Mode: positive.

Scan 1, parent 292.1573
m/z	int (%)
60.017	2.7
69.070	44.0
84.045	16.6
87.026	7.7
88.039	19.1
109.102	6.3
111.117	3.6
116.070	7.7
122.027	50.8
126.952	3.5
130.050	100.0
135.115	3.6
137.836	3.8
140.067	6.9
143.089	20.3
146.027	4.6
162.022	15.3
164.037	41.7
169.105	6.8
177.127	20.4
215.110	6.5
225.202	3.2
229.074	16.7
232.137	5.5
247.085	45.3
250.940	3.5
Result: Tentative composition C13H26NO4S+. Likely class: Carboxylic acids and derivatives. Confidence 0.62. tR 236 s.
Possible structures for C13H25NO4S [M+H]+ (probability): CCCCCCC(O)CSCC(NC(C)=O)C(=O)O (in silico) 0.13; something else 0.87
Annotated peaks: 232.137: C11H22NO2S+ loss of C2H4O2; 215.110: C11H19O2S+ loss of C2H7NO2; 177.127: C12H17O+; 169.105: C10H17S+; 164.037: C5H10NO3S+; 162.022: C5H8NO3S+; 146.027: C5H8NO2S+; 143.089: C8H15S+; 130.050: C5H8NO3+; 122.027: C3H8NO2S+; 116.070: C5H10NO2+; 109.102: C8H13+; 88.039: C3H6NO2+; 87.026: C4H7S+; 84.045: C4H6NO+; 69.070: C5H9+

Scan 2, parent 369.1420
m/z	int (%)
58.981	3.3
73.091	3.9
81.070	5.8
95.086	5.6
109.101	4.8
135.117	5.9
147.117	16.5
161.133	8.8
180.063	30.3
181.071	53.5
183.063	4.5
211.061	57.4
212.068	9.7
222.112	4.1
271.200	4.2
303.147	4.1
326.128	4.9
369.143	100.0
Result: Tentative composition C18H22N2NaO5+. This ion alone may not settle the call. Confidence 0.73. tR 240 s.
Annotated peaks: 369.143: precursor; 222.112: C12H16NO3+; 212.068: C11H11NNaO2+; 211.061: C10H11O5+; 183.063: C7H12NaO4+; 180.063: C7H11NNaO3+; 161.133: C12H17+; 147.117: C11H15+; 135.117: C10H15+; 109.101: C8H13+; 95.086: C7H11+; 81.070: C6H9+

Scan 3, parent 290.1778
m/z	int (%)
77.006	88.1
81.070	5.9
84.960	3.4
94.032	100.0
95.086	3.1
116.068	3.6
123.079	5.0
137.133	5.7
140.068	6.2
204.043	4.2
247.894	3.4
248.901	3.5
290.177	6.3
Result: Formula candidates: C14H28NO3S+ 0.63. The first would be C14H27NO3S as [M+H]+. Under C14H28NO3S+: peaks explained: 137.133 C10H17+, 94.032 C2H8NOS+, 81.070 C6H9+, 77.006 C2H5OS+. tR 238 s.

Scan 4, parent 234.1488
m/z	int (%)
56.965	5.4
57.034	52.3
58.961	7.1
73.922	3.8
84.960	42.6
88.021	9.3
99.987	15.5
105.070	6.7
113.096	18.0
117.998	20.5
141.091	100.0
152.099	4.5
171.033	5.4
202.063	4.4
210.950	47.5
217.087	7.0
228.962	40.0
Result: Tentative composition C14H20NO2+. Confidence 0.70. tR 243 s.
Annotated peaks: 141.091: C8H13O2+ loss of C6H7N; 113.096: C7H13O+; 105.070: C8H9+; 57.034: C3H5O+

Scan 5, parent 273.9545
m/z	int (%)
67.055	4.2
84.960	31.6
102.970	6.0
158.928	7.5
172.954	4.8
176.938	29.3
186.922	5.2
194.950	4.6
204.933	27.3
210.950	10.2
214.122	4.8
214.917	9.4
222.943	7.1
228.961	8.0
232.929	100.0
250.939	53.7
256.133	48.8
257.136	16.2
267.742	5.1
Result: Reads as inorganic or metal-containing ion. Confidence 0.80. tR 242 s.

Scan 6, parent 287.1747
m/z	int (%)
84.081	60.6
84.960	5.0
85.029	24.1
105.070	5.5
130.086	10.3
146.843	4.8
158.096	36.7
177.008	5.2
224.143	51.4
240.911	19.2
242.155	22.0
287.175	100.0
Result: Tentative composition C17H23N2O2+. Confidence 0.53. tR 237 s.
Annotated peaks: 287.175: precursor; 242.155: C16H20NO+ loss of CH3NO; 224.143: C16H18N+ loss of CH5NO2; 158.096: C11H12N+; 130.086: C6H12NO2+; 105.070: C8H9+; 85.029: C4H5O2+; 84.081: C5H10N+

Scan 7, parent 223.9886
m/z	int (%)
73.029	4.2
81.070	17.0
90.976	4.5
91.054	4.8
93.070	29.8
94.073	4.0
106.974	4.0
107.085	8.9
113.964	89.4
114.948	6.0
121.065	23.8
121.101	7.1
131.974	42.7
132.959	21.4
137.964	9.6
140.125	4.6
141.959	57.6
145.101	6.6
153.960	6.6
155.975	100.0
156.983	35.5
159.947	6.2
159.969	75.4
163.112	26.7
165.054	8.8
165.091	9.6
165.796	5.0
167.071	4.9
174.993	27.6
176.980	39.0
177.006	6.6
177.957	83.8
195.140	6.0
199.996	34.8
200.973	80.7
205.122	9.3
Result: Reads as inorganic or metal-containing ion. Confidence 0.80. tR 244 s.

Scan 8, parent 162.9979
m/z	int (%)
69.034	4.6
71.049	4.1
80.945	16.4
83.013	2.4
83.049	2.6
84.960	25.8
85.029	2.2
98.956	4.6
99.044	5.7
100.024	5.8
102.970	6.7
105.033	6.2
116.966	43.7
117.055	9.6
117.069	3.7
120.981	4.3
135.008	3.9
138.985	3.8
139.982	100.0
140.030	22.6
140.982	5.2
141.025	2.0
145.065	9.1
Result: Reads as inorganic or metal-containing ion. A better scan would help confirm this. Confidence 0.78. tR 241 s.

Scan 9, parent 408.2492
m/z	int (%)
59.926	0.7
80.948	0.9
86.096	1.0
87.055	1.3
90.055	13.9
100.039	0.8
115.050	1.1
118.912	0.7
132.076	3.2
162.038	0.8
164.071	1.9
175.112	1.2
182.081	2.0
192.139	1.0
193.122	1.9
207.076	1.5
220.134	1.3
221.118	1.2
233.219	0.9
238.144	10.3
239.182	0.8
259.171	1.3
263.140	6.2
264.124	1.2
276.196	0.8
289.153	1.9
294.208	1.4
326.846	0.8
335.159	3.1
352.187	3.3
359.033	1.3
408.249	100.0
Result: Formula candidates: C21H34N3O5+ 0.44. Neutral losses: C4H8 to 352.187. Small ions: 115.050 C4H7N2O2+, 100.039 C4H6NO2+, 90.055 C3H8NO2+, 87.055 C3H7N2O+, 86.096 C5H12N+. tR 239 s.

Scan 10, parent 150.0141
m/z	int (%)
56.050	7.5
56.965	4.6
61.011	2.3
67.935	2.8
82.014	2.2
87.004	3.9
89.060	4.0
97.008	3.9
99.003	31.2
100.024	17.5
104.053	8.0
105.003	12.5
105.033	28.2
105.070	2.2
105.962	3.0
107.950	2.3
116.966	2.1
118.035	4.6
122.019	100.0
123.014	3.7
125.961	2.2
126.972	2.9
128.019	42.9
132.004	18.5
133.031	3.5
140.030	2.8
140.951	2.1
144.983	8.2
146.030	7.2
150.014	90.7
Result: Neutral losses: H2O to 132.004, CO to 122.019. tR 243 s.

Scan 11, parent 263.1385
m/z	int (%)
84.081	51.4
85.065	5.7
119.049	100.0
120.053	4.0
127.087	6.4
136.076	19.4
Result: Formula candidates: C14H19N2O3+ 0.87. Under C14H19N2O3+: fragments: 136.076 C8H10NO+, 127.087 C6H11N2O+, 119.049 C8H7O+, 85.065 C5H9O+, 84.081 C5H10N+. tR 238 s.

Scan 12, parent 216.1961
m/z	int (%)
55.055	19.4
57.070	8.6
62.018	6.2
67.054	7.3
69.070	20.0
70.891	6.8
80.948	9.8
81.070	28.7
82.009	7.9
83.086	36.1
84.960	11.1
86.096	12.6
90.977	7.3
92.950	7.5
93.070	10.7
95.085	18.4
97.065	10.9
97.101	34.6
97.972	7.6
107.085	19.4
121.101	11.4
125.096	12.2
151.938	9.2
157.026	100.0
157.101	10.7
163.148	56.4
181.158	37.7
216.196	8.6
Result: Composition C12H26NO2+; not identified further. A better scan would help confirm this. Confidence 0.91. tR 243 s.
Annotated peaks: 216.196: precursor; 181.158: C12H21O+ loss of H2O + NH3; 163.148: C12H19+ loss of 2 H2O + NH3; 121.101: C9H13+ loss of C3H13NO2; 107.085: C8H11+; 97.101: C7H13+; 97.065: C6H9O+; 95.085: C7H11+; 93.070: C7H9+; 83.086: C6H11+; 81.070: C6H9+; 69.070: C5H9+; 67.054: C5H7+; 57.070: C4H9+; 55.055: C4H7+

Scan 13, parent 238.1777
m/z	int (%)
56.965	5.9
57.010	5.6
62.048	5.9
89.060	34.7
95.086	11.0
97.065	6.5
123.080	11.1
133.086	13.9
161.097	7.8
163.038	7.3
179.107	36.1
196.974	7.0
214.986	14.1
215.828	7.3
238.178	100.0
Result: Composition C12H25NNaO2+; not identified further. This ion alone may not settle the call. tR 243 s.

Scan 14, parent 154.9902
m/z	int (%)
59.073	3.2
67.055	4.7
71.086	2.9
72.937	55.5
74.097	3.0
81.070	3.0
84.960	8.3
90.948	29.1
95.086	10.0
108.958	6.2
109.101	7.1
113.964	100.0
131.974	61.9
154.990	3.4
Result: Reads as inorganic or metal-containing ion. Confidence 0.80. tR 242 s.

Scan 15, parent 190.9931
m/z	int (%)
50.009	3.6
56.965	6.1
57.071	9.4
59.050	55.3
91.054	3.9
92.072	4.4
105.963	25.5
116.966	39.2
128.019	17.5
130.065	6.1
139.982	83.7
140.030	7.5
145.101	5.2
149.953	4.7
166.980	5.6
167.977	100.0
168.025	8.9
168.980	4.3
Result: Reads as inorganic or metal-containing ion. Confidence 0.80. tR 242 s.

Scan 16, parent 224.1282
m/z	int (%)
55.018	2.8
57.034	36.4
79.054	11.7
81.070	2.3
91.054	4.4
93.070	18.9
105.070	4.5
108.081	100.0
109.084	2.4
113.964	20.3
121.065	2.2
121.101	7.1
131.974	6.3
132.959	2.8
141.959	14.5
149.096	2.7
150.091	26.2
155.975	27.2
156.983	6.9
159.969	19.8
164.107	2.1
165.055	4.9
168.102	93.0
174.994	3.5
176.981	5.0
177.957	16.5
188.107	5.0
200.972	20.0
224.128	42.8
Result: Tentative composition C12H18NO3+. Confidence 0.89. tR 239 s.
Annotated peaks: 224.128: precursor; 188.107: C12H14NO+ loss of 2 H2O; 168.102: C9H14NO2+ loss of C3H4O; 165.055: C9H9O3+ loss of C3H9N; 150.091: C9H12NO+ loss of C3H6O2; 121.101: C9H13+; 108.081: C7H10N+; 105.070: C8H9+; 93.070: C7H9+; 91.054: C7H7+; 79.054: C6H7+; 57.034: C3H5O+
